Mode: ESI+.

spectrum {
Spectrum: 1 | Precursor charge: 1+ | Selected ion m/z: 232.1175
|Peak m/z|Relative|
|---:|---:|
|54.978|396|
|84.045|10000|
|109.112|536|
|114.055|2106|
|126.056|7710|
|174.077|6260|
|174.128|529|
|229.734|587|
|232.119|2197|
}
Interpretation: Fragments with one fitting formula: 174.128 C12H16N+, 114.055 C5H8NO2+, 84.045 C4H6NO+. Possible markers: 84.045 (glutamate or glutamine fragment). It comes off at 3.4 min.

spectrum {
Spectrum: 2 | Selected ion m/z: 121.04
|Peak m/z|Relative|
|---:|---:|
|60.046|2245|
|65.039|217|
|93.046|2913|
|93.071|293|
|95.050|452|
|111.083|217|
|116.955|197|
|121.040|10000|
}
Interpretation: Fragments with one fitting formula: 93.046 C5H5N2+, 65.039 C5H5+, 60.046 C2H6NO+. It comes off at 3.6 min.

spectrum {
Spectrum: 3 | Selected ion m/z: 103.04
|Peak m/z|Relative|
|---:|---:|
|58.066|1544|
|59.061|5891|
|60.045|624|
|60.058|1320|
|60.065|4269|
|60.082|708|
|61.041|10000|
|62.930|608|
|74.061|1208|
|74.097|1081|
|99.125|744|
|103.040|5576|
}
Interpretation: No annotation. It comes off at 3.6 min.

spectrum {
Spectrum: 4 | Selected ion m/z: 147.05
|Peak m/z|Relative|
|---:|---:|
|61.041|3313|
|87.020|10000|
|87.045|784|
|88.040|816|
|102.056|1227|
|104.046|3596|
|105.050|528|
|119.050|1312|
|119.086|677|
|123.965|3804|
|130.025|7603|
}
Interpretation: Fragments with one fitting formula: 87.045 C4H7O2+. It comes off at 3.6 min.

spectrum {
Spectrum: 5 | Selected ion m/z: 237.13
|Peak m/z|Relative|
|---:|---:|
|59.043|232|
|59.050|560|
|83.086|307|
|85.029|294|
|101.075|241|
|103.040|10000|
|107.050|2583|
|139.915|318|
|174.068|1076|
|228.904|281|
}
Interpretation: Fragments with one fitting formula: 107.050 C7H7O+, 59.050 C3H7O+. It comes off at 3.5 min.

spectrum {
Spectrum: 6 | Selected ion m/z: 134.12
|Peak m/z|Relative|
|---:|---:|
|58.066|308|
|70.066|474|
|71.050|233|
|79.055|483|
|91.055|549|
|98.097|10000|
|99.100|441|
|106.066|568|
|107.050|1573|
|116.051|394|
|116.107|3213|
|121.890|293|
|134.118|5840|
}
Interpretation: Unknown. It comes off at 3.5 min.

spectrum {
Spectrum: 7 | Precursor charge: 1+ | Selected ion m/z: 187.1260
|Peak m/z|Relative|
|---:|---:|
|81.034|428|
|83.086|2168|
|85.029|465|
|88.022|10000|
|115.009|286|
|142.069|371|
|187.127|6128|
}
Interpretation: Fragments with one fitting formula: 83.086 C6H11+. It comes off at 3.6 min.

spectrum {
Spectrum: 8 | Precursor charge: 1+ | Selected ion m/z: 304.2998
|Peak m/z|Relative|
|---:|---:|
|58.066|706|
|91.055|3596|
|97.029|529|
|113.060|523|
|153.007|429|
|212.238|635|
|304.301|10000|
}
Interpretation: Fragments with one fitting formula: 97.029 C5H5O2+, 91.055 C7H7+, 58.066 C3H8N+. Possible markers: 91.055 (benzyl or tropylium). It comes off at 3.3 min.

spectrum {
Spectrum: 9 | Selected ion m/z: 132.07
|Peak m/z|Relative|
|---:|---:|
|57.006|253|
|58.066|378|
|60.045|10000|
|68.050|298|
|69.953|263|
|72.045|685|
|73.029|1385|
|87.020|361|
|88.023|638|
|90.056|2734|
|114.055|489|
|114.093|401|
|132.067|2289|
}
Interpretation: Unassigned. It comes off at 3.7 min.

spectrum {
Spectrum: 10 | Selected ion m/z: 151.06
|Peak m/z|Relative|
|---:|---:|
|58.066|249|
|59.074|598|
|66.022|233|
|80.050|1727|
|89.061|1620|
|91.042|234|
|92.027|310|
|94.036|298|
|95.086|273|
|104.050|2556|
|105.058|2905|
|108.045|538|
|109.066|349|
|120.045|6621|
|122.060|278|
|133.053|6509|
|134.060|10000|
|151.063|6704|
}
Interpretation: Fragments with one fitting formula: 89.061 C4H9O2+. Possible markers: 89.061 (polyethylene glycol unit). It comes off at 3.2 min.

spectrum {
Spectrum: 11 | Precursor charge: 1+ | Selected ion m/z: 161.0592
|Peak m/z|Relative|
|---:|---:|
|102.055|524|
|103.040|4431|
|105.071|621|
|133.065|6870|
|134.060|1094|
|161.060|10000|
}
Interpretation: Fragments with one fitting formula: 105.071 C8H9+. It comes off at 3.5 min.

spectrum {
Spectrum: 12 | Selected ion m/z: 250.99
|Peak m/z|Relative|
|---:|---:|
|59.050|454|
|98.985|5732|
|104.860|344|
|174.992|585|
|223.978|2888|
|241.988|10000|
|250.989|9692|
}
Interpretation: Reads as inorganic or metal-containing ion. It comes off at 3.4 min.

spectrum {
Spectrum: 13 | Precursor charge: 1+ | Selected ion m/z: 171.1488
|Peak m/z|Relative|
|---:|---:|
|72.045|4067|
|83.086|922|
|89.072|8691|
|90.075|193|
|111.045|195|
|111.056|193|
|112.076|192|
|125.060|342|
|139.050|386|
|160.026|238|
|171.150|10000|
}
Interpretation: Fragments with one fitting formula: 89.072 C3H9N2O+, 83.086 C6H11+, 72.045 C3H6NO+. It comes off at 3.5 min.

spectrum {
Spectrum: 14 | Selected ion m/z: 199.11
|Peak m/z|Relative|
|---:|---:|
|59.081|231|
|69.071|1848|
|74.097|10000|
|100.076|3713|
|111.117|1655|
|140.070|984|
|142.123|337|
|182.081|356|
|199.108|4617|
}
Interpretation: Fragments with one fitting formula: 111.117 C8H15+, 100.076 C5H10NO+, 74.097 C4H12N+, 69.071 C5H9+. It comes off at 3.5 min.

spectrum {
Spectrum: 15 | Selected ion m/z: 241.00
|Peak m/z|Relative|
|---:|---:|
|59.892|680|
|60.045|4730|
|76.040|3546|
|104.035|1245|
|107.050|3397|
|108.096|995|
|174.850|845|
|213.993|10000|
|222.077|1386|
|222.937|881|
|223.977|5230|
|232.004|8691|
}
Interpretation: Not annotated. It comes off at 3.6 min.

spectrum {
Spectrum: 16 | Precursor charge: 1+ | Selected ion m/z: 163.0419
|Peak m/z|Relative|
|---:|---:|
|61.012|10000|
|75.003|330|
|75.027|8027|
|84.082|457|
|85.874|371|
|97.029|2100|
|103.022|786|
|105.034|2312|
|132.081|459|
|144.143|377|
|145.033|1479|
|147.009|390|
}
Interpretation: Unknown. It comes off at 3.2 min.

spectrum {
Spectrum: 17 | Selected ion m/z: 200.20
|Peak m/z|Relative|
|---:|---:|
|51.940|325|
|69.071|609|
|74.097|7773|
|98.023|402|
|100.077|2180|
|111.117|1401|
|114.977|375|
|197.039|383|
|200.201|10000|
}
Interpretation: Fragments with one fitting formula: 111.117 C8H15+, 100.077 C5H10NO+, 74.097 C4H12N+, 69.071 C5H9+. It comes off at 3.4 min.

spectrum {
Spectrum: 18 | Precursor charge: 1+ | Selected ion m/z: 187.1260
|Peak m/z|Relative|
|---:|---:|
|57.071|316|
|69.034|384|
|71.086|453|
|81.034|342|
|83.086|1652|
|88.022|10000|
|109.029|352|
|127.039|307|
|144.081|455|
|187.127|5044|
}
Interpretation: Fragments with one fitting formula: 83.086 C6H11+. It comes off at 3.2 min.

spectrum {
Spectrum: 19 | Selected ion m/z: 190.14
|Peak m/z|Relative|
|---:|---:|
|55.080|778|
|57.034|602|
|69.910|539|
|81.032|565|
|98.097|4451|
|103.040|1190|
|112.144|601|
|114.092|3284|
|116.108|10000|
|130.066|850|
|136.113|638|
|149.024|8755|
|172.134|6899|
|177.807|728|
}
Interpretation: No confident match or formula. It comes off at 3.7 min.

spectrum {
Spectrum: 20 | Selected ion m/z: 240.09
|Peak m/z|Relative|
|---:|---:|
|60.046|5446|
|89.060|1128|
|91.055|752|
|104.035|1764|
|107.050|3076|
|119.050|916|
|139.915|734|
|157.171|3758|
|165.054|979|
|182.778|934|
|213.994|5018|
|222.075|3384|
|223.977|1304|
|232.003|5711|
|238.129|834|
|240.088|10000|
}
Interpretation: Fragments with one fitting formula: 107.050 C7H7O+, 104.035 C3H6NO3+, 91.055 C7H7+, 89.060 C4H9O2+, 60.046 C2H6NO+. Possible markers: 89.060 (polyethylene glycol unit). It comes off at 3.5 min.

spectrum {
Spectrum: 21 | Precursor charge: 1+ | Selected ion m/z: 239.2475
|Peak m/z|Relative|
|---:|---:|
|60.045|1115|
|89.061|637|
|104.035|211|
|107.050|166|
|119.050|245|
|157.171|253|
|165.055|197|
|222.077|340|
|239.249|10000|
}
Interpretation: Fragments with one fitting formula: 157.171 C9H21N2+. It comes off at 3.6 min.

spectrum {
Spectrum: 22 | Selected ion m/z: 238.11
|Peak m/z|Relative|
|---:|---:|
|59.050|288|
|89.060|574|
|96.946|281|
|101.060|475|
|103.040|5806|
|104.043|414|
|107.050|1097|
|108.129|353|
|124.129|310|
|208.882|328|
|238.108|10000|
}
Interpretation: Fragments with one fitting formula: 103.040 C4H7O3+, 101.060 C5H9O2+, 89.060 C4H9O2+. It comes off at 3.5 min.

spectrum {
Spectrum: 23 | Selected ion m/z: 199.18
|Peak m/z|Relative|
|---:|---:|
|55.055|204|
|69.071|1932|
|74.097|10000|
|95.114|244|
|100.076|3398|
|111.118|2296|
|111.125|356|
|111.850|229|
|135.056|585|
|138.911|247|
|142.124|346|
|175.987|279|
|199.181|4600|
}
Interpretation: Fragments with one fitting formula: 111.118 C8H15+, 100.076 C5H10NO+, 74.097 C4H12N+, 69.071 C5H9+. It comes off at 3.3 min.

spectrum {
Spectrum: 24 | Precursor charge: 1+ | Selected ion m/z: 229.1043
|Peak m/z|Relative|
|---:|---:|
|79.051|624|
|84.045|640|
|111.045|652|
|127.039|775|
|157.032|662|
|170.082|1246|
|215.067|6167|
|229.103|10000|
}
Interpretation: No annotation. It comes off at 3.3 min.

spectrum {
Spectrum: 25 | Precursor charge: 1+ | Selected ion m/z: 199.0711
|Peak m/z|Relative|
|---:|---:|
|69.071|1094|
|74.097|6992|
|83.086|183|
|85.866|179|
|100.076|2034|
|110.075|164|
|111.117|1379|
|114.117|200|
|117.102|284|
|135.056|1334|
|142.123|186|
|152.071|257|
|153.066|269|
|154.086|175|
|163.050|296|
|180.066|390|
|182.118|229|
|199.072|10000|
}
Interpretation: Fragments with one fitting formula: 100.076 C5H10NO+, 74.097 C4H12N+, 69.071 C5H9+. It comes off at 3.1 min.

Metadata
Source: Pseudomonas_sp
Instrument: Q Exactive
Study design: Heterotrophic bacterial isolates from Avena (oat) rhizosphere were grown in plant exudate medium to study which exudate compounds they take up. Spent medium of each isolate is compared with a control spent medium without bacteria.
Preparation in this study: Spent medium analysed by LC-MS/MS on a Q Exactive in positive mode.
Strain: URHB0015
Method: Q Exactive, positive mode, LC-MS/MS
Treatment: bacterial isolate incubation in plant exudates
Material: spent medium
Title: Avena isolates exudates uptake
Accession: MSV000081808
